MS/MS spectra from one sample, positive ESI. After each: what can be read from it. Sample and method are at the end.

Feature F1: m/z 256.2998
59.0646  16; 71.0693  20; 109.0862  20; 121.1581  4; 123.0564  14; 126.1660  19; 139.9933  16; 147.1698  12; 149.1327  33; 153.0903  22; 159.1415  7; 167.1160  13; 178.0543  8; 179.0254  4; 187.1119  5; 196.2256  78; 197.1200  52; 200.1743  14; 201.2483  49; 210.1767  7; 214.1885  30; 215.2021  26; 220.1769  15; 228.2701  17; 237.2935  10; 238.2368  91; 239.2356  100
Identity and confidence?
Tentative composition C17H38N+. Some main peaks are unassigned, so the spectrum may be mixed. Observed at 29.6 min.

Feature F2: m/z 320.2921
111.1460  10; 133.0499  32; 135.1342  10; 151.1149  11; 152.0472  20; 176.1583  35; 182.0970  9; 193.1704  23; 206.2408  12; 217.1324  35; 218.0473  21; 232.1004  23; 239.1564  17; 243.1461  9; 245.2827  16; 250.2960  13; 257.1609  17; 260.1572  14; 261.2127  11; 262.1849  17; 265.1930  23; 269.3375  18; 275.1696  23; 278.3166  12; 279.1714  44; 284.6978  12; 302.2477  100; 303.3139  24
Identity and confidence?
Tentative composition C19H39NNaO+. Another ion of the same compound would help confirm this. Some main peaks are unassigned, so the spectrum may be mixed. Observed at 30.4 min.

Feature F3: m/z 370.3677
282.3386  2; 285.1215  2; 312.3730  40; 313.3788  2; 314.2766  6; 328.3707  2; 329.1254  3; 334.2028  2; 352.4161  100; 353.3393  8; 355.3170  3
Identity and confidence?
Tentative composition C23H48NO2+. Some main peaks are unassigned, so the spectrum may be mixed. Observed at 30.3 min.

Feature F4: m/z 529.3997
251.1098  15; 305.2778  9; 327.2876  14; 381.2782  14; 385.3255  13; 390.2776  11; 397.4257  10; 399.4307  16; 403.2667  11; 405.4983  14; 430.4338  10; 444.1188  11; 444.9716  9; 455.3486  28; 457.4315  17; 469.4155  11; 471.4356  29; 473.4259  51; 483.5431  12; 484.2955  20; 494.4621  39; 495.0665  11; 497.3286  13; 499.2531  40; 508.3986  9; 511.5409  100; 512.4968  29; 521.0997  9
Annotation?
Tentative composition C32H53N2O4+. This scan alone may not settle the call. Some main peaks are unassigned, so the spectrum may be mixed. Observed at 30.3 min.

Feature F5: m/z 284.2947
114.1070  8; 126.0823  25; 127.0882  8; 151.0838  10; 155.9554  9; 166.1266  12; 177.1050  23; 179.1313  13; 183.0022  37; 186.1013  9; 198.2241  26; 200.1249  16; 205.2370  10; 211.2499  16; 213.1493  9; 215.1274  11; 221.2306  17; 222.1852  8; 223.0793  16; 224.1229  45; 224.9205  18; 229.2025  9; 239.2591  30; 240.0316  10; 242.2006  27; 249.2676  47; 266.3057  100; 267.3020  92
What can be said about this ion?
Tentative composition C18H38NO+. Some main peaks are unassigned, so the spectrum may be mixed. Observed at 30.0 min.

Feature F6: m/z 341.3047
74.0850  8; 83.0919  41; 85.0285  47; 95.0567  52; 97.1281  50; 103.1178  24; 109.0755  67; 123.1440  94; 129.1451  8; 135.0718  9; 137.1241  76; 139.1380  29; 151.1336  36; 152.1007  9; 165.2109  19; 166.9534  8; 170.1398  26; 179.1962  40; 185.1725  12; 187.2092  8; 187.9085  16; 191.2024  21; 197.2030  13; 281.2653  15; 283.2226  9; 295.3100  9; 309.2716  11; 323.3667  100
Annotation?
The ion is C21H41O3+. This scan alone may not settle the call. Some main peaks are unassigned, so the spectrum may be mixed. Observed at 29.7 min.

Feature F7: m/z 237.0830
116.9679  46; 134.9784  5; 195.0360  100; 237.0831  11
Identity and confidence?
Reads as calcium adduct ion (CaC8H21O3S+). Estimated probability 0.93. Observed at 30.1 min.

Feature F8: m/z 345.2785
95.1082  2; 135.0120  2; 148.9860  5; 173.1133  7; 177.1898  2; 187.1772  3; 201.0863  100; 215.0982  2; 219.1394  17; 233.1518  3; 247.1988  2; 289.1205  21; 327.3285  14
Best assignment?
The ion is C23H37O2+. This scan alone may not settle the call. Some main peaks are unassigned, so the spectrum may be mixed. Observed at 29.6 min.

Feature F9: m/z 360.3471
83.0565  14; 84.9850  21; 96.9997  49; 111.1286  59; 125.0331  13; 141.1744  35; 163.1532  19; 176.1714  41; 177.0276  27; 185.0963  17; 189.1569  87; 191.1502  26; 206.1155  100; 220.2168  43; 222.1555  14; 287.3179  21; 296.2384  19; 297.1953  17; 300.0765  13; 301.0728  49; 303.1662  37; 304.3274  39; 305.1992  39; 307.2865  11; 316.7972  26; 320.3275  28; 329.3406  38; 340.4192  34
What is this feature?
Tentative composition C21H46NO3+. Observed at 29.7 min.

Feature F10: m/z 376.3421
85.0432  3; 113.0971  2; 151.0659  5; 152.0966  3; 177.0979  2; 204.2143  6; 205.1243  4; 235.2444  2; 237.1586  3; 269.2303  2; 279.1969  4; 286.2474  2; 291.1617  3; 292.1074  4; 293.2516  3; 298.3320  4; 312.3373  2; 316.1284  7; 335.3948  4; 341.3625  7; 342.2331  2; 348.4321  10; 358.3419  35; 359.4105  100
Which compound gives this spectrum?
Tentative composition C21H46NO4+. This scan alone may not settle the call. Some main peaks are unassigned, so the spectrum may be mixed. Observed at 30.2 min.

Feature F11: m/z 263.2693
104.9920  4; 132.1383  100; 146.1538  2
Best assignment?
Tentative composition C14H35N2O2+. Estimated probability 0.74. Observed at 29.8 min.
Peaks: 132.1383: C7H18NO+

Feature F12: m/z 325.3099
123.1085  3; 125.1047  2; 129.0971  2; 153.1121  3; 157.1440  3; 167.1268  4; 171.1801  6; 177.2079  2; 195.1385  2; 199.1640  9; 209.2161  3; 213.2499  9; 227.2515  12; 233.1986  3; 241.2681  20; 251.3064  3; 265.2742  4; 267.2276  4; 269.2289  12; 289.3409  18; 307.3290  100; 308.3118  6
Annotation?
The ion is C21H41O2+. This scan alone may not settle the call. Some main peaks are unassigned, so the spectrum may be mixed. Observed at 30.4 min.

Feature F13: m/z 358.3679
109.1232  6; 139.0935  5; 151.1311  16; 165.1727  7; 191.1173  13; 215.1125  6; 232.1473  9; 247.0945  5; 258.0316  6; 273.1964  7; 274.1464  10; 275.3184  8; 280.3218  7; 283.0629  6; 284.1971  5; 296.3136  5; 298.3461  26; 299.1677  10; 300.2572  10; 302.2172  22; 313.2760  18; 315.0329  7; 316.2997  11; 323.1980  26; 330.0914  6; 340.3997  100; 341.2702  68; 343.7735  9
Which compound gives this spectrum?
Tentative composition C22H48NO2+. Observed at 29.8 min.

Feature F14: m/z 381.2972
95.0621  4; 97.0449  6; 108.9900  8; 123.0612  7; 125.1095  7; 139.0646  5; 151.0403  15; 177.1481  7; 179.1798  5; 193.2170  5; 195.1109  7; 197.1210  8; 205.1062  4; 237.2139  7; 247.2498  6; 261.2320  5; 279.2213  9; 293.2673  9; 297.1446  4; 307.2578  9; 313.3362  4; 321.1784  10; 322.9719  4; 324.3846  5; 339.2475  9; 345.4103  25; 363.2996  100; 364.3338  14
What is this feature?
Tentative composition C21H42NaO4+. This scan alone may not settle the call. Some main peaks are unassigned, so the spectrum may be mixed. Observed at 29.5 min.

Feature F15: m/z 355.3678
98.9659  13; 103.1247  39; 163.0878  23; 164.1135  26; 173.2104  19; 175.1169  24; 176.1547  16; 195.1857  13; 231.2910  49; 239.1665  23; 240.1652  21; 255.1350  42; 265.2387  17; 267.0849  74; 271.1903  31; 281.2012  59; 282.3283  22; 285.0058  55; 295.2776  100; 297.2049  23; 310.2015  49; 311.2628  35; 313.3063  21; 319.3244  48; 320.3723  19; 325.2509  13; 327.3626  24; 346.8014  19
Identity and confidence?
Reads as siloxane background ion. This scan alone may not settle the call. Estimated probability 0.93. Observed at 30.2 min.

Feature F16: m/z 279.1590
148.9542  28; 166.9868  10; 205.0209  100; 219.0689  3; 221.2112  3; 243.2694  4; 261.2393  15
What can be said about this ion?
The ion is C16H23O4+. This scan alone may not settle the call. Some main peaks are unassigned, so the spectrum may be mixed. Observed at 30.1 min.

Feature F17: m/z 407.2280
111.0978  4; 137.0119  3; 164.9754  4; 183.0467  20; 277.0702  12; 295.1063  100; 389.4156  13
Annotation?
The ion is C20H39O4S2+. This scan alone may not settle the call. Some main peaks are unassigned, so the spectrum may be mixed. Observed at 29.7 min.

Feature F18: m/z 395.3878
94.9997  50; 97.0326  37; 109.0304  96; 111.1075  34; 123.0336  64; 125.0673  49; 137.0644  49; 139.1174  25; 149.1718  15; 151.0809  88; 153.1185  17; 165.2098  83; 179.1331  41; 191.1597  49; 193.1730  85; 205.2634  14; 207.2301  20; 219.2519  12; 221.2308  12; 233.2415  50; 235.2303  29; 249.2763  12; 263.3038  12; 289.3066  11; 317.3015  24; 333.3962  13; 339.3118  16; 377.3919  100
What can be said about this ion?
The ion is C26H51O2+. This scan alone may not settle the call. Some main peaks are unassigned, so the spectrum may be mixed. Observed at 30.4 min.

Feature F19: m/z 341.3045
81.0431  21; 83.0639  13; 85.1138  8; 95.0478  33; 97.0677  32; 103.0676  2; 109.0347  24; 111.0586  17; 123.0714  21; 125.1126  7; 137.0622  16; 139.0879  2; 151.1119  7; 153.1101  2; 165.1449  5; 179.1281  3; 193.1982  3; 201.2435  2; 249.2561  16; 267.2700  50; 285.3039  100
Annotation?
Tentative composition C21H41O3+. This scan alone may not settle the call. Some main peaks are unassigned, so the spectrum may be mixed. Observed at 30.6 min.

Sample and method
Sample origin: Homo sapiens
Acquired on: LTQ Orbitrap Velos
Time: 48 h
Method: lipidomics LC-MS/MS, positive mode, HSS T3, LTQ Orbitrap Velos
Treatment: mock infection (no virus)
Material: primary lung fibroblasts
Study: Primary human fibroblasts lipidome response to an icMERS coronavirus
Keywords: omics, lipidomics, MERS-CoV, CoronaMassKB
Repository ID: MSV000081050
